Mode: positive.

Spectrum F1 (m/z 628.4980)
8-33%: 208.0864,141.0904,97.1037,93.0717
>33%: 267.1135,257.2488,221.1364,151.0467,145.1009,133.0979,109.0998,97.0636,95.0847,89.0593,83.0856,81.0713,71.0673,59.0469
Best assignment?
Ion formula C32H70NO10+; adduct and structure open. A better scan would help confirm this. Retention 363 s.

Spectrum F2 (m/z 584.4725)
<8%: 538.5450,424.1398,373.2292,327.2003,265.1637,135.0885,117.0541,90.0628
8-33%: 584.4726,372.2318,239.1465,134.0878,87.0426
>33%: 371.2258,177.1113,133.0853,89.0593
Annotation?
Likely formula C30H62O9 ([M+NH4]+, ion C30H66NO9+). (p = 0.77). Retention 364 s.
Assigned peaks: 584.4726 = C30H66NO9+ (precursor) | 371.2258 = C16H35O9+ | 327.2003 = C14H31O8+ | 265.1637 = C12H25O6+ | 177.1113 = C8H17O4+ | 133.0853 = C6H13O3+ | 117.0541 = C5H9O3+ | 89.0593 = C4H9O2+
Ranked candidates for C30H62O9 [M+NH4]+: CCCCCCCCCCCCCCOCCOCCOCCOCCOCCOCCOCCOCCO: 43% | CCCCCCCCCCCCC(C)OCCOCCOCCOCCOCCOCCOCCOCCO (in silico): 5% | other: 52%

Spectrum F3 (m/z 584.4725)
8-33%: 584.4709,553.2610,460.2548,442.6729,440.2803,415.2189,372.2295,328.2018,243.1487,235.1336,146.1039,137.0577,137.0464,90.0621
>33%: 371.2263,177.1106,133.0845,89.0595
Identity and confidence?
Ion formula C30H66NO9+; adduct and structure open. A better scan would help confirm this. Retention 360 s.

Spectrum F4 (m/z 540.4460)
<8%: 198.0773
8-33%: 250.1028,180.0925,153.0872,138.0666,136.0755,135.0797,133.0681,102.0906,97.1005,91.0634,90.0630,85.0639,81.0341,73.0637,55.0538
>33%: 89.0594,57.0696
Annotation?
Likely formula C28H58O8 ([M+NH4]+, ion C28H62NO8+). A better scan would help confirm this. (p = 0.70). Retention 365 s.
Assigned peaks: 138.0666 = C8H10O2+• | 135.0797 = C9H11O+ | 97.1005 = C7H13+ | 85.0639 = C5H9O+ | 81.0341 = C5H5O+ | 57.0696 = C4H9+ | 55.0538 = C4H7+
Ranked candidates for C28H58O8 [M+NH4]+: CCCCCCCCCCCCCCOCCOCCOCCOCCOCCOCCOCCO: 24% | other: 76%

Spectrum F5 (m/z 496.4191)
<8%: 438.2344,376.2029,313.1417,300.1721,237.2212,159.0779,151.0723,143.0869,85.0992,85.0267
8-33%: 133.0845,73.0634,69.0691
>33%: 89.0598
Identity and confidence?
Likely formula C26H54O7 ([M+NH4]+, ion C26H58NO7+). A better scan would help confirm this. (p = 0.85). Retention 369 s.
Assigned peaks: 237.2212 = C16H29O+ | 69.0691 = C5H9+
Ranked candidates for C26H54O7 [M+NH4]+: 3,6,9,12,15,18-Hexaoxadotriacontan-1-ol, CCCCCCCCCCCCCCOCCOCCOCCOCCOCCOCCO: 28% | CCCCCCCCCCCCC(C)OCCOCCOCCOCCOCCOCCO (in silico): 5% | other: 67%

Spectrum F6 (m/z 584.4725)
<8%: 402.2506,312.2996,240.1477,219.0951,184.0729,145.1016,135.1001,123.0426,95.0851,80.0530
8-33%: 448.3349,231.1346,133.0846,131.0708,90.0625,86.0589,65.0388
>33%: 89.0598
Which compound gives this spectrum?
Likely formula C30H62O9 ([M+NH4]+, ion C30H66NO9+). (p = 0.75). Retention 365 s.
Assigned peaks: 145.1016 = C11H13+ | 131.0708 = C6H11O3+ | 95.0851 = C7H11+ | 89.0598 = C4H9O2+ | 65.0388 = C5H5+
Ranked candidates for C30H62O9 [M+NH4]+: CCCCCCCCCCCCCCOCCOCCOCCOCCOCCOCCOCCOCCO: 38% | other: 62%

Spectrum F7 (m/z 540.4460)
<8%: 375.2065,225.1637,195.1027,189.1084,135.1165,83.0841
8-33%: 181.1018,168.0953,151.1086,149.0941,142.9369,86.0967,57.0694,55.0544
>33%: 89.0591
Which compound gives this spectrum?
[M+NH4]+ of C28H58O8; a weak lead is CCCCCCCCCCCCCCOCCOCCOCCOCCOCCOCCOCCO or something close to it. (p = 0.51). Retention 366 s.
Assigned peaks: 225.1637 = C17H21+ | 181.1018 = C14H13+ | 135.1165 = C10H15+ | 57.0694 = C4H9+ | 55.0544 = C4H7+
Ranked candidates for C28H58O8 [M+NH4]+: CCCCCCCCCCCCCCOCCOCCOCCOCCOCCOCCOCCO: 36% | CCCCCCCCCCOCCOCCOCCOCCOCCOCCOCCOCCCC: 5% | CCCCCCCCOCCOCCOCCOCCOCCOCCOCCOCCCCCC: 3% | other: 56%

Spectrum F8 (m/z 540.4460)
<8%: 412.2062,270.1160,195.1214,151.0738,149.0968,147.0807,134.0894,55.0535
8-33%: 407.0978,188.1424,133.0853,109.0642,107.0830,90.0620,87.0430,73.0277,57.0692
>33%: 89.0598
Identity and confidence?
Tentative composition C28H62NO8+. (p = 0.58). Retention 365 s.
Assigned peaks: 188.1424 = C13H18N+ | 149.0968 = C10H13O+ | 147.0807 = C10H11O+ | 109.0642 = C7H9O+ | 73.0277 = C3H5O2+ | 57.0692 = C4H9+ | 55.0535 = C4H7+
Ranked candidates for C28H58O8 [M+NH4]+: CCCCCCCCCCCCCCOCCOCCOCCOCCOCCOCCOCCO: 32% | other: 68%

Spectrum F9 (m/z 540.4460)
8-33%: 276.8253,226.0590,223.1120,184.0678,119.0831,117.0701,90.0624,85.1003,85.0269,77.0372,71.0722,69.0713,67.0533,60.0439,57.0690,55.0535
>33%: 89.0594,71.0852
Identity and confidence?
Likely formula C28H58O8 ([M+NH4]+, ion C28H62NO8+). Likely class: Organooxygen compounds. (p = 0.75). Retention 368 s.
Assigned peaks: 117.0701 = C9H9+ | 85.1003 = C6H13+ | 71.0852 = C5H11+ | 67.0533 = C5H7+ | 57.0690 = C4H9+ | 55.0535 = C4H7+
Ranked candidates for C28H58O8 [M+NH4]+: CCCCCCCCCCCCCCOCCOCCOCCOCCOCCOCCOCCO: 38% | CCCCCCCCCCOCCOCCOCCOCCOCCOCCOCCOCCCC: 3% | other: 59%

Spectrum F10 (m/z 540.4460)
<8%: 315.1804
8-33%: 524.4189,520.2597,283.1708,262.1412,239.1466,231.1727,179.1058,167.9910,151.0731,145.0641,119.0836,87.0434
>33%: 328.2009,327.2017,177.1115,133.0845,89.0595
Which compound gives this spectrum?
Likely formula C28H58O8 ([M+NH4]+, ion C28H62NO8+). (p = 0.75). Retention 370 s.
Assigned peaks: 327.2017 = C14H31O8+ | 179.1058 = C11H15O2+ | 145.0641 = C10H9O+ | 87.0434 = C4H7O2+
Ranked candidates for C28H58O8 [M+NH4]+: CCCCCCCCCCCCCCOCCOCCOCCOCCOCCOCCOCCO: 44% | other: 56%

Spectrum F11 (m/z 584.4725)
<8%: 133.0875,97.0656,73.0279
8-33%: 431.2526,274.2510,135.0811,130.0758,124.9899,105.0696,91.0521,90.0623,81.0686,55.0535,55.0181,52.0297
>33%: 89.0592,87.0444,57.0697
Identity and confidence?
Tentative composition C30H66NO9+. (p = 0.63). Retention 364 s.
Assigned peaks: 135.0811 = C9H11O+ | 105.0696 = C8H9+ | 97.0656 = C6H9O+ | 89.0592 = C4H9O2+ | 87.0444 = C4H7O2+ | 73.0279 = C3H5O2+ | 57.0697 = C4H9+ | 55.0535 = C4H7+ | 55.0181 = C3H3O+
Ranked candidates for C30H62O9 [M+NH4]+: CCCCCCCCCCCCCCOCCOCCOCCOCCOCCOCCOCCOCCO: 37% | other: 63%

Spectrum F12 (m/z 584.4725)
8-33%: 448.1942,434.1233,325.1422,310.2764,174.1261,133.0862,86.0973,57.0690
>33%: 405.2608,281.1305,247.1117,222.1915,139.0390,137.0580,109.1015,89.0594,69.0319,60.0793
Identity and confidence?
Likely formula C30H62O9 ([M+NH4]+, ion C30H66NO9+). Retention 367 s.

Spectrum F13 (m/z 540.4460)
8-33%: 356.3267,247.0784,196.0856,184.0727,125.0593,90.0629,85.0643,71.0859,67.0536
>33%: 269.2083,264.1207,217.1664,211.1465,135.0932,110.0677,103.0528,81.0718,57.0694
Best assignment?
Tentative composition C28H62NO8+. A better scan would help confirm this. Retention 370 s.

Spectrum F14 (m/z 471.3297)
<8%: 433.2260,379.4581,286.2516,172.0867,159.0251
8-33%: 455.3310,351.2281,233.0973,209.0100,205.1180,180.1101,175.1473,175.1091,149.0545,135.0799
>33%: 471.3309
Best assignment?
Tentative composition C30H49P2+. A better scan would help confirm this. Much of the strong signal is not assigned to this ion. Retention 360 s.

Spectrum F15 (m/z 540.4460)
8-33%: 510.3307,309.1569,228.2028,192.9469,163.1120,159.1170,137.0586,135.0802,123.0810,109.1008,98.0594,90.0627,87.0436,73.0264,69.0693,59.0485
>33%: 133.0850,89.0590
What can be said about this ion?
Ion formula C28H62NO8+; adduct and structure open. Likely class: Organooxygen compounds. A better scan would help confirm this. (p = 0.91). Retention 370 s.
Assigned peaks: 163.1120 = C11H15O+ | 159.1170 = C12H15+ | 135.0802 = C9H11O+ | 123.0810 = C8H11O+ | 109.1008 = C8H13+ | 87.0436 = C4H7O2+ | 69.0693 = C5H9+ | 59.0485 = C3H7O+

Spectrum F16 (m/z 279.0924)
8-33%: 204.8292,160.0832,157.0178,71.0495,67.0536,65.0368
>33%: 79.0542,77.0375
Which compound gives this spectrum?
Ion formula C18H16OP+; adduct and structure open. A better scan would help confirm this. Retention 364 s.

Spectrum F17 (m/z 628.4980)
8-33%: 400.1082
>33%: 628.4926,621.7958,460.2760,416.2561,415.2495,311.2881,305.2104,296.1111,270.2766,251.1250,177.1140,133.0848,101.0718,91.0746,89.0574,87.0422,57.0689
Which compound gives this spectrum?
By mass alone: 101.0718 C4H9N2O+, 91.0746 C4H11O2+, 57.0689 C4H9+. Retention 363 s.

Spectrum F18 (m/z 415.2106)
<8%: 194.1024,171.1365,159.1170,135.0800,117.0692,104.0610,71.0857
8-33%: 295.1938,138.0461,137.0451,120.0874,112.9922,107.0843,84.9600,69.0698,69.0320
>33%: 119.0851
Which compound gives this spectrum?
Ion formula C24H31O6+; adduct and structure open. A better scan would help confirm this. (p = 0.97). Retention 371 s.
Assigned peaks: 159.1170 = C12H15+ | 137.0451 = C4H9O5+ | 135.0800 = C9H11O+ | 119.0851 = C9H11+ | 117.0692 = C9H9+ | 71.0857 = C5H11+ | 69.0698 = C5H9+

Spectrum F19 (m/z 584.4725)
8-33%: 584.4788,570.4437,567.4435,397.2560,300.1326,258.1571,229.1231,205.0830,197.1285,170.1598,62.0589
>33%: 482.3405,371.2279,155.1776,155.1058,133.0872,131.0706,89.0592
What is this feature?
Likely formula C30H62O9 ([M+NH4]+, ion C30H66NO9+). Retention 367 s.

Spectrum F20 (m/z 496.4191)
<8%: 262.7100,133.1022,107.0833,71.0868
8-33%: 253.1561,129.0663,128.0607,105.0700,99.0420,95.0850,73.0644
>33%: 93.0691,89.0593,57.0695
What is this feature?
Likely formula C26H54O7 ([M+NH4]+, ion C26H58NO7+). A better scan would help confirm this. (p = 0.85). Retention 369 s.
Assigned peaks: 105.0700 = C8H9+ | 95.0850 = C7H11+ | 93.0691 = C7H9+ | 73.0644 = C4H9O+ | 57.0695 = C4H9+
Ranked candidates for C26H54O7 [M+NH4]+: 3,6,9,12,15,18-Hexaoxadotriacontan-1-ol, CCCCCCCCCCCCCCOCCOCCOCCOCCOCCOCCO: 28% | CCCCCCCCCCCCC(C)OCCOCCOCCOCCOCCOCCO (in silico): 5% | other: 67%

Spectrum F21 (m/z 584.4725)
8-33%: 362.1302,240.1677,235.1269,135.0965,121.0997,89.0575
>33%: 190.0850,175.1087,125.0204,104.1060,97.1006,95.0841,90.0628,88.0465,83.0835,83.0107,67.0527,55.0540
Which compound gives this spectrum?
Ion formula C30H66NO9+; adduct and structure open. A better scan would help confirm this. Much of the strong signal is not assigned to this ion. Retention 367 s.

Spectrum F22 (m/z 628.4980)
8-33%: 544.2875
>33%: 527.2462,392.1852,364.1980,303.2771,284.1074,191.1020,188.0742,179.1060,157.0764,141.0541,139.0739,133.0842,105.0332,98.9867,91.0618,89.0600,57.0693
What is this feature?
Ion formula C32H70NO10+; adduct and structure open. A better scan would help confirm this. Retention 363 s.

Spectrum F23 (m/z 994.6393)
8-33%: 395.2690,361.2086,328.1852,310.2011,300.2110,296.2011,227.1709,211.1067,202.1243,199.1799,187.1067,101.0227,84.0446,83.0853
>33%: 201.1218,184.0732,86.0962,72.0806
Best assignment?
By mass alone: 101.0227 C4H5O3+, 86.0962 C5H12N+, 84.0446 C4H6NO+, 83.0853 C6H11+, 72.0806 C4H10N+. Possible markers: 84.0446 (glutamate or glutamine fragment). Retention 368 s.

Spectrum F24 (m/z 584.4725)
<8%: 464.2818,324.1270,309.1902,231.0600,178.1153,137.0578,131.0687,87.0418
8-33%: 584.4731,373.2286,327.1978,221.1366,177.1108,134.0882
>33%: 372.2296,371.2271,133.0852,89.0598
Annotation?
[M+NH4]+ of C30H62O9; a weak lead is CCCCCCCCCCCCCCOCCOCCOCCOCCOCCOCCOCCOCCO or something close to it. Likely class: Organooxygen compounds. A better scan would help confirm this. (p = 0.55). Retention 361 s.
Assigned peaks: 584.4731 = C30H66NO9+ (precursor) | 371.2271 = C16H35O9+ | 309.1902 = C14H29O7+ | 133.0852 = C6H13O3+ | 89.0598 = C4H9O2+
Ranked candidates for C30H62O9 [M+NH4]+: CCCCCCCCCCCCCCOCCOCCOCCOCCOCCOCCOCCOCCO: 55% | other: 45%

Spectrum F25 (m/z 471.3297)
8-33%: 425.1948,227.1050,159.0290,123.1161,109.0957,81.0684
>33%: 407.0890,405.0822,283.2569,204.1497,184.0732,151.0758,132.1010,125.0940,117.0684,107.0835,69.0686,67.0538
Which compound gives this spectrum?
By mass alone: 151.0758 C9H11O2+, 123.1161 C9H15+, 67.0538 C5H7+. Retention 360 s.

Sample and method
Organism: Tunicata
MS platform: 6545 Q-TOF LC/MS
Preparation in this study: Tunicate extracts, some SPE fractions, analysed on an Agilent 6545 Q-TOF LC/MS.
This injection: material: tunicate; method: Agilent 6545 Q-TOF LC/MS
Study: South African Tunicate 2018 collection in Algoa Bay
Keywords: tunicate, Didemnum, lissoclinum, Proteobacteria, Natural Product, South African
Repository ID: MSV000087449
